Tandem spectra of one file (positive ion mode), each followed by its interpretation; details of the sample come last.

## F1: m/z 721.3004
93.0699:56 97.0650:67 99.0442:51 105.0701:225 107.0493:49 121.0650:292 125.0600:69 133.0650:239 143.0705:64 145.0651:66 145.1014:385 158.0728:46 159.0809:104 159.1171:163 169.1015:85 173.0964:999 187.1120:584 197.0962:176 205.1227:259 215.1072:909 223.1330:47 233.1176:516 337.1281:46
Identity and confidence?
By mass alone: 169.1015 C13H13+, 159.1171 C12H15+, 145.1014 C11H13+, 143.0705 C7H11O3+, 125.0600 C7H9O2+, 121.0650 C8H9O+, 105.0701 C8H9+, 99.0442 C5H7O2+, 97.0650 C6H9O+, 93.0699 C7H9+. Tentative formulas, best first: C43H45O10+ (score 0.14, explains 100%). Observed at 3.7 min.

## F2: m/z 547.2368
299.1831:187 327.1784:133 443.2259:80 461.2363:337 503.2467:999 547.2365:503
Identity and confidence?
Ion formula probably C23H40NaO13+. Observed at 3.8 min.
Fragment ions: 299.1831 = C14H28NaO5+; 327.1784 = C15H28NaO6+; 443.2259 = C20H36NaO9+; 461.2363 = C20H38NaO10+ (C3H2O3 lost); 503.2467 = C22H40NaO11+ (CO2 lost); 547.2365 = C23H40NaO13+ precursor

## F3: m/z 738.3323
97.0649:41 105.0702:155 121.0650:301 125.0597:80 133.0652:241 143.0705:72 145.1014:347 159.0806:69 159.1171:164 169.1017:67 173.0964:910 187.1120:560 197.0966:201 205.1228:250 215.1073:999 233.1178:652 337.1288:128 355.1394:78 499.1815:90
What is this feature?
By mass alone: 169.1017 C13H13+, 159.1171 C12H15+, 145.1014 C11H13+, 143.0705 C7H11O3+, 125.0597 C7H9O2+, 121.0650 C8H9O+, 105.0702 C8H9+. Tentative formulas, best first: C29H57NO18P+ (score 0.29, explains 100%); C36H52NO15+ (score 0.09, explains 100%); C34H53NNaO15+ (score 0.08, explains 100%). Observed at 3.8 min.

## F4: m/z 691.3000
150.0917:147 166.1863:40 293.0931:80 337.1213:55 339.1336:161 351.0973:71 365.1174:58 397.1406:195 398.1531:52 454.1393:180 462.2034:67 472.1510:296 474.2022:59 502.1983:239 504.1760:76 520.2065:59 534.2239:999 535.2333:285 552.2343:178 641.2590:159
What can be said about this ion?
Ion formula probably C36H43N4O10+. Observed at 3.8 min.
Fragment ions: 150.0917 = C9H12NO+; 339.1336 = C19H19N2O4+; 351.0973 = C19H15N2O5+; 365.1174 = C25H17O3+; 397.1406 = C21H21N2O6+; 454.1393 = C26H20N3O5+; 462.2034 = C26H28N3O5+; 472.1510 = C26H22N3O6+; 474.2022 = C27H28N3O5+; 502.1983 = C28H28N3O6+; 504.1760 = C27H26N3O7+; 534.2239 = C29H32N3O7+; 535.2333 = C31H35O8+; 552.2343 = C29H34N3O8+; 641.2590 = C35H37N4O8+ (CH6O2 lost)

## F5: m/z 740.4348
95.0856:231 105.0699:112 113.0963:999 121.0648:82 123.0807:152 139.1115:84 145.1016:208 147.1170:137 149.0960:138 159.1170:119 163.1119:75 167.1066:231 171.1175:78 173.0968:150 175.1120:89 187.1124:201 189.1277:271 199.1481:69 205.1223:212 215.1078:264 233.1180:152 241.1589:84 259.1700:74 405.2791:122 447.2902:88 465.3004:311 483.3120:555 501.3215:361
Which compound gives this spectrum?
By mass alone: 171.1175 C13H15+, 163.1119 C11H15O+, 159.1170 C12H15+, 149.0960 C10H13O+, 147.1170 C11H15+, 145.1016 C11H13+, 123.0807 C8H11O+, 121.0648 C8H9O+, 113.0963 C7H13O+, 105.0699 C8H9+, 95.0856 C7H11+. Tentative formulas, best first: C40H63NNaO10+ (score 0.21, explains 100%). Observed at 3.8 min.

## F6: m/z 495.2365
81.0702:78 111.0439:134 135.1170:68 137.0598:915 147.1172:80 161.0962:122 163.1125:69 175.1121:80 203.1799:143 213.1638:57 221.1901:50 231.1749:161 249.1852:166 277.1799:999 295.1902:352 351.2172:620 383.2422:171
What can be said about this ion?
By mass alone: 163.1125 C11H15O+, 147.1172 C11H15+, 135.1170 C10H15+, 81.0702 C6H9+. Tentative formulas, best first: C22H40O10P+ (score 0.41, explains 100%); C27H36NaO7+ (score 0.14, explains 100%); C29H35O7+ (score 0.14, explains 95%). Observed at 4.0 min.

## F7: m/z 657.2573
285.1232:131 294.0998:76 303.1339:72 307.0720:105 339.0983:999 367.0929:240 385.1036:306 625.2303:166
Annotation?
Ion formula probably C35H37N4O9+. Observed at 3.8 min.
Fragment ions: 285.1232 = C16H17N2O3+; 303.1339 = C16H19N2O4+; 307.0720 = C17H11N2O4+; 339.0983 = C18H15N2O5+; 367.0929 = C19H15N2O6+; 385.1036 = C19H17N2O7+; 625.2303 = C34H33N4O8+ (CH4O lost)

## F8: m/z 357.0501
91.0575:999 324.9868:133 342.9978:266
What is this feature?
Tentative formulas, best first: C12H13N4O7S+ (score 0.18, explains 55%); C15H18ClN2O2S2+ (score 0.09, explains 55%). Observed at 3.9 min.

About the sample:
Species: Cucumis melo (melon)
Instrument: Q Exactive
Treatment: co-inoculation Pseudomonas chlororaphis 1606 + Bacillus subtilis triple mutant
Material: leaves
Time: 5 days
Data set: bacterized leaves
